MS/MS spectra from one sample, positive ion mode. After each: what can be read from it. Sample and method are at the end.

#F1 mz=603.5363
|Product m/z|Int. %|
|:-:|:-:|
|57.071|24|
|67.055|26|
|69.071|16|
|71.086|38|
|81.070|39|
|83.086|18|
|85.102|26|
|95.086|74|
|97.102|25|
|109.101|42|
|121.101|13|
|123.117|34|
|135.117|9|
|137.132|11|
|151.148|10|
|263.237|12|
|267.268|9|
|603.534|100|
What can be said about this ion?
Likely formula C39H72O5 ([M+H-H2O]+, ion C39H71O4+). (p = 0.84). Elutes at 30.6 min.
Peak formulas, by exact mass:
603.534 = C39H71O4+ precursor
267.268 = C18H35O+
263.237 = C18H31O+
151.148 = C11H19+
137.132 = C10H17+
135.117 = C10H15+
123.117 = C9H15+
121.101 = C9H13+
109.101 = C8H13+
97.102 = C7H13+
95.086 = C7H11+
85.102 = C6H13+
83.086 = C6H11+
81.070 = C6H9+
71.086 = C5H11+
69.071 = C5H9+
67.055 = C5H7+
57.071 = C4H9+

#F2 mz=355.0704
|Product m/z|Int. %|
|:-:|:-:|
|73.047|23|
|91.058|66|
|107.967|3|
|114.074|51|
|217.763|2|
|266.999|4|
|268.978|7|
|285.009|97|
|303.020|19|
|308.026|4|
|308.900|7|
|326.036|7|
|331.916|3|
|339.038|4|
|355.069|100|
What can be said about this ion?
Likely siloxane background ion. (p = 0.95). Elutes at 30.1 min.

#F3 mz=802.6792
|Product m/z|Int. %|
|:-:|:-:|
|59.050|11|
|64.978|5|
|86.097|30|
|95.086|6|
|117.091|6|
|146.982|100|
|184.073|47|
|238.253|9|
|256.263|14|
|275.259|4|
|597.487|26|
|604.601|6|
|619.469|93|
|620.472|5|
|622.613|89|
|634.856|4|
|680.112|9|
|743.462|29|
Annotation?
Small ions: 117.091 C6H13O2+, 95.086 C7H11+, 86.097 C5H12N+, 59.050 C3H7O+. No formula scored well. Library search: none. Elutes at 30.2 min.

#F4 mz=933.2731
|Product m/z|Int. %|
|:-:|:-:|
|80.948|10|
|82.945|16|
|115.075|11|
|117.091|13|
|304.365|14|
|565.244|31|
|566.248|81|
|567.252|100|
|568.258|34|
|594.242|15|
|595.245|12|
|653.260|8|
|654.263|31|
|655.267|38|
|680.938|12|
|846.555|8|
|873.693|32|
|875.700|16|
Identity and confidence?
Small ions: 117.091 C6H13O2+, 115.075 C6H11O2+. No formula scored well. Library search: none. Elutes at 30.4 min.

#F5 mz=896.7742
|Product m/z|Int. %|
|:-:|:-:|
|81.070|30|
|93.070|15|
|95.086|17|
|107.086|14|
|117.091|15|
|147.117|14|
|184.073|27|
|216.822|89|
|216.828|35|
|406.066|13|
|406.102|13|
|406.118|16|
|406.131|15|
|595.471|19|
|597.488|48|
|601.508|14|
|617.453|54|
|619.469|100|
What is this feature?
Small ions: 147.117 C11H15+, 117.091 C6H13O2+, 107.086 C8H11+, 95.086 C7H11+, 93.070 C7H9+, 81.070 C6H9+. No formula scored well. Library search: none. Elutes at 30.5 min.

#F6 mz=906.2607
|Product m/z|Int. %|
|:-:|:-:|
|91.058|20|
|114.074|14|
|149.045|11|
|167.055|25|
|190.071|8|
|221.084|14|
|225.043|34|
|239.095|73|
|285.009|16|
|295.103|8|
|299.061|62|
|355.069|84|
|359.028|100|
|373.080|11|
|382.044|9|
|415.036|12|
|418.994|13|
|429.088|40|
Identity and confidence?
Likely siloxane background ion. (p = 0.95). Elutes at 29.9 min.

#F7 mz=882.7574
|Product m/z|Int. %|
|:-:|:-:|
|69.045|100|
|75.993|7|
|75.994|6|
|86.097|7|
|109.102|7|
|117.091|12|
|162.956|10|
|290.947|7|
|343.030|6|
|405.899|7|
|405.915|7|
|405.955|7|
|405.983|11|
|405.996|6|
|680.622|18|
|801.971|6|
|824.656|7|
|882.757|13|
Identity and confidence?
Small ions: 117.091 C6H13O2+, 109.102 C8H13+, 86.097 C5H12N+, 69.045 C3H5N2+. No formula scored well. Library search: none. Elutes at 30.4 min.

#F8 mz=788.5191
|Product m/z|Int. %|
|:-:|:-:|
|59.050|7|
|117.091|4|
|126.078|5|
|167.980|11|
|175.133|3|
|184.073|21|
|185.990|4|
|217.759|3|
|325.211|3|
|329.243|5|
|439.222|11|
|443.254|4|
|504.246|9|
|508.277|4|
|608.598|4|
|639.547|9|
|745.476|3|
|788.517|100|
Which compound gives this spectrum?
Ion formula probably C43H76NNaO8P+. (p = 0.56). Elutes at 29.8 min.
Peak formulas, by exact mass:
788.517 = C43H76NNaO8P+ precursor
745.476 = C41H71NaO8P+ (C2H5N lost)
443.254 = C21H41NaO6P+
439.222 = C21H37NaO6P+
175.133 = C9H19O3+
117.091 = C6H13O2+
59.050 = C3H7O+

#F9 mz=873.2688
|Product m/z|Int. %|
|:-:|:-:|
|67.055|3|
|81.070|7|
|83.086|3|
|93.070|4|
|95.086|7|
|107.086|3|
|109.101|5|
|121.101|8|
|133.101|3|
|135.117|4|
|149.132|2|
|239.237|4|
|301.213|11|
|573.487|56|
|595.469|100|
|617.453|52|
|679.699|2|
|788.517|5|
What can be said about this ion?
Small ions: 121.101 C9H13+, 95.086 C7H11+, 81.070 C6H9+. No formula scored well. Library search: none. Elutes at 30.0 min.

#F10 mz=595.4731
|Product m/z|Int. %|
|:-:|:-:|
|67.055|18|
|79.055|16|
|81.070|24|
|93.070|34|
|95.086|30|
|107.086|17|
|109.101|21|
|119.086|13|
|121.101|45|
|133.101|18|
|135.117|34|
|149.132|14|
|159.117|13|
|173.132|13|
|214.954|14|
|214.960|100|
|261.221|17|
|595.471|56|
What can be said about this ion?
Ion formula C39H63O4+; adduct and structure open. (p = 0.98). Elutes at 30.0 min.
Peak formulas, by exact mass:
595.471 = C39H63O4+ precursor
261.221 = C18H29O+
173.132 = C13H17+
159.117 = C12H15+
149.132 = C11H17+
135.117 = C10H15+
133.101 = C10H13+
121.101 = C9H13+
119.086 = C9H11+
109.101 = C8H13+
107.086 = C8H11+
95.086 = C7H11+
93.070 = C7H9+
81.070 = C6H9+
79.055 = C6H7+
67.055 = C5H7+

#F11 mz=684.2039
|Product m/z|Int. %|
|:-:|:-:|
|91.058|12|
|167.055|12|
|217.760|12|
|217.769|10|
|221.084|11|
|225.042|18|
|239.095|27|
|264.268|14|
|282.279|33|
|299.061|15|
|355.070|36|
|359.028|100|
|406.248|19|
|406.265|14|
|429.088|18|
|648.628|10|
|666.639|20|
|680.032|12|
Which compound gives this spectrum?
No formula scored well. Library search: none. Elutes at 30.0 min.

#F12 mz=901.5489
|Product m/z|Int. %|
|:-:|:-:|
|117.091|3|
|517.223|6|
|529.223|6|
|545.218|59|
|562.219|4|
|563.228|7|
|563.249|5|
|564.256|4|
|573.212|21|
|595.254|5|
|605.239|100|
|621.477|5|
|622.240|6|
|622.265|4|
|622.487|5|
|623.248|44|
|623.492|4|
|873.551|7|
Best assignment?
Likely formula C55H72N4O7 ([M+H]+, ion C55H73N4O7+). (p = 0.83). Elutes at 30.0 min.
Peak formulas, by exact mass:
873.551 = C54H73N4O6+ (CO lost)
623.248 = C35H35N4O7+
605.239 = C35H33N4O6+
595.254 = C34H35N4O6+
573.212 = C34H29N4O5+
563.249 = C30H35N4O7+
563.228 = C33H31N4O5+
545.218 = C33H29N4O4+
Chance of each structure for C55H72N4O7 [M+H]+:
C=Cc1c(C)c2cc3nc(c4c5[nH]c(cc6nc(cc1[nH]2)C(C=O)=C6CC)c(C)c5C(=O)C4(O)C(=O)OC)C(CCC(=O)OCC=C(C)CCCC(C)CCCC(C)CCCC(C)C)C3C 30%
C=Cc1c(C)c2cc3nc(c4c5[nH]c(cc6nc(cc1[nH]2)C(C=O)=C6CC)c(C)c5C(=O)C4C(=O)OC)C(CCC(=O)OCC=C(C)CCCC(C)CCCC(C)CCCC(C)C)C3(C)O (in silico) 3%
none of these 67%

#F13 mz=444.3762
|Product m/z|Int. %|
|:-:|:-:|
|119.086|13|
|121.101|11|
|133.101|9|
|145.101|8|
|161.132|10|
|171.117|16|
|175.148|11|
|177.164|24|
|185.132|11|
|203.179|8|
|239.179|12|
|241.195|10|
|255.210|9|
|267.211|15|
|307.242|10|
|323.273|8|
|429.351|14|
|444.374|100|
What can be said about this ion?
Small ions: 171.117 C13H15+, 161.132 C12H17+, 145.101 C11H13+, 133.101 C10H13+, 121.101 C9H13+, 119.086 C9H11+. No formula scored well. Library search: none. Elutes at 30.5 min.

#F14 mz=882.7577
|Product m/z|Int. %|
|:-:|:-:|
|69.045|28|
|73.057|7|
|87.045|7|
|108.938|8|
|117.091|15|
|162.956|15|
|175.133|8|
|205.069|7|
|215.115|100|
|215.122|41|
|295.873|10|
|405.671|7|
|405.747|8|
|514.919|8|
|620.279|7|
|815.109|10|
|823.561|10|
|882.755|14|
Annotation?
Small ions: 117.091 C6H13O2+, 87.045 C4H7O2+, 69.045 C3H5N2+. No formula scored well. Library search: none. Elutes at 30.8 min.

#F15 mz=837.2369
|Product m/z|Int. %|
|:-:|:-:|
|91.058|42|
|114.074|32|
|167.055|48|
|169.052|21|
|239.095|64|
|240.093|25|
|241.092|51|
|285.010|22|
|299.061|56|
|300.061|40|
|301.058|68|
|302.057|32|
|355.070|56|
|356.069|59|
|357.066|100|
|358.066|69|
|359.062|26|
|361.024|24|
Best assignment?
No formula scored well. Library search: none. Elutes at 30.0 min.

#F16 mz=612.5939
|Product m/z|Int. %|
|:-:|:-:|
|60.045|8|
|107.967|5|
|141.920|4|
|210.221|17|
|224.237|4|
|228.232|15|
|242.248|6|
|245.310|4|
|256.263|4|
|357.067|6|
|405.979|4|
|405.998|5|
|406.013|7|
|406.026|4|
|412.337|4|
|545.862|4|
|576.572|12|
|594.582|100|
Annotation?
Probably Cer 38:0;O3, C38H77NO4, as [M+H]+. (p = 0.75). Elutes at 30.5 min.
Peak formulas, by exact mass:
594.582 = C38H76NO3+ (H2O lost)
576.572 = C38H74NO2+ (2 H2O lost)
242.248 = C15H32NO+
228.232 = C14H30NO+
224.237 = C15H30N+
210.221 = C14H28N+
60.045 = C2H6NO+

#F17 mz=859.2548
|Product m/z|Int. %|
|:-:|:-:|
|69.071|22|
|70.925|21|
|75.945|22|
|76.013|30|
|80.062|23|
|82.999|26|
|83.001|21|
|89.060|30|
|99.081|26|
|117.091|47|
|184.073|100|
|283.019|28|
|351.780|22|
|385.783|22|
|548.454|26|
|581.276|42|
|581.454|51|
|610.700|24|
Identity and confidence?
Small ions: 117.091 C6H13O2+, 99.081 C6H11O+, 89.060 C4H9O2+, 69.071 C5H9+. Often a marker: 89.060 (polyethylene glycol unit); isomers are possible. No formula scored well. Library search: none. Elutes at 30.8 min.

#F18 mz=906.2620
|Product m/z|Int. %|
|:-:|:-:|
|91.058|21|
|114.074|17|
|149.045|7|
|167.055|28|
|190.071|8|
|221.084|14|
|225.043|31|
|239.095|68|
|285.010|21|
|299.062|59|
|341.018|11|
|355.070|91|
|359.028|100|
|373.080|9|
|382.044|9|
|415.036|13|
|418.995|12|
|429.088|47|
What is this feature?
Likely siloxane background ion. (p = 0.95). Elutes at 30.6 min.

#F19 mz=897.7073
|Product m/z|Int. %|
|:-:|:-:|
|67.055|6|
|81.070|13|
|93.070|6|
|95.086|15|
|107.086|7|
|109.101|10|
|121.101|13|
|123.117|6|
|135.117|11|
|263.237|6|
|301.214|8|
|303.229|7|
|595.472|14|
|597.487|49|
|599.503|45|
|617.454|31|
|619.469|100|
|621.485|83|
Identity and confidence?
Small ions: 135.117 C10H15+, 123.117 C9H15+, 121.101 C9H13+, 109.101 C8H13+, 107.086 C8H11+, 95.086 C7H11+, 93.070 C7H9+, 81.070 C6H9+, 67.055 C5H7+. No formula scored well. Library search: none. Elutes at 30.1 min.

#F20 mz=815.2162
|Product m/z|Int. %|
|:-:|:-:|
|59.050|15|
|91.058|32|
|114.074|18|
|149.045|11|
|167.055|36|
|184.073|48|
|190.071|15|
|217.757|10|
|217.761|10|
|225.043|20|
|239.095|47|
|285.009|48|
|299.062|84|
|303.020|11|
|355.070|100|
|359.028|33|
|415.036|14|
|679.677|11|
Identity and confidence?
Likely siloxane background ion. (p = 0.95). Elutes at 30.0 min.

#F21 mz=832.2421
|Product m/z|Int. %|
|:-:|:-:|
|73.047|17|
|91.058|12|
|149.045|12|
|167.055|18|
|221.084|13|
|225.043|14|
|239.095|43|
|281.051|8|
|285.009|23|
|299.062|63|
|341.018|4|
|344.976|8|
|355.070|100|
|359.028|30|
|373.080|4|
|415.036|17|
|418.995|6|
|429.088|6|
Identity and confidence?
Likely siloxane background ion. (p = 0.95). Elutes at 30.0 min.

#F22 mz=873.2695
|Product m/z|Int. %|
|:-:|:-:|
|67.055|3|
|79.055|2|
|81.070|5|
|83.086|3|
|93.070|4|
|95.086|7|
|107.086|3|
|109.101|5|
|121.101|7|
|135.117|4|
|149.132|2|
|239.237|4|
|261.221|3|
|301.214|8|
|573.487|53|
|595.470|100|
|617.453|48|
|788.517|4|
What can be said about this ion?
Small ions: 121.101 C9H13+, 95.086 C7H11+, 81.070 C6H9+. No formula scored well. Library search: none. Elutes at 30.5 min.

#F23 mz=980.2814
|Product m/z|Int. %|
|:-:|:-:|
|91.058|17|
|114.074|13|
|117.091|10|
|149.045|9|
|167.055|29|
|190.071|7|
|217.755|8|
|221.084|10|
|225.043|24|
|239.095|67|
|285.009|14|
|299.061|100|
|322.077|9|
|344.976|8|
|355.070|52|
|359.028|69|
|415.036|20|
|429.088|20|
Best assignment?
Likely siloxane background ion. (p = 0.95). Elutes at 30.5 min.

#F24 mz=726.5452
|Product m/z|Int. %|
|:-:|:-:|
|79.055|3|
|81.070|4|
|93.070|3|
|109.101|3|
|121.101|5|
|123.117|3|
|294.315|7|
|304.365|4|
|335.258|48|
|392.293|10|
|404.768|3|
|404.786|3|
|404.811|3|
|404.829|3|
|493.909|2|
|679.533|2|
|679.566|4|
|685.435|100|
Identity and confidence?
Ion formula probably C41H77NO7P+. Some main peaks are unassigned, so the spectrum may be mixed. Elutes at 30.3 min.

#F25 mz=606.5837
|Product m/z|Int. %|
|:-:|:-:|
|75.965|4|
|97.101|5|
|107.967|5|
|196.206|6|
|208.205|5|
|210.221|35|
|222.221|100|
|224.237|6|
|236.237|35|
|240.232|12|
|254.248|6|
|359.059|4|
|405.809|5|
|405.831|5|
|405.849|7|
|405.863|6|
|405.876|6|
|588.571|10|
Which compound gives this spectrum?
Probably Cer 39:2;O2, C39H75NO3, as [M+H]+. (p = 0.78). Elutes at 30.4 min.
Peak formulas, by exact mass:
588.571 = C39H74NO2+ (H2O lost)
254.248 = C16H32NO+
240.232 = C15H30NO+
236.237 = C16H30N+
224.237 = C15H30N+
222.221 = C15H28N+
210.221 = C14H28N+
208.205 = C14H26N+
196.206 = C13H26N+
97.101 = C7H13+

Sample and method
Source: Euploea core
Instrument: Q Exactive
Study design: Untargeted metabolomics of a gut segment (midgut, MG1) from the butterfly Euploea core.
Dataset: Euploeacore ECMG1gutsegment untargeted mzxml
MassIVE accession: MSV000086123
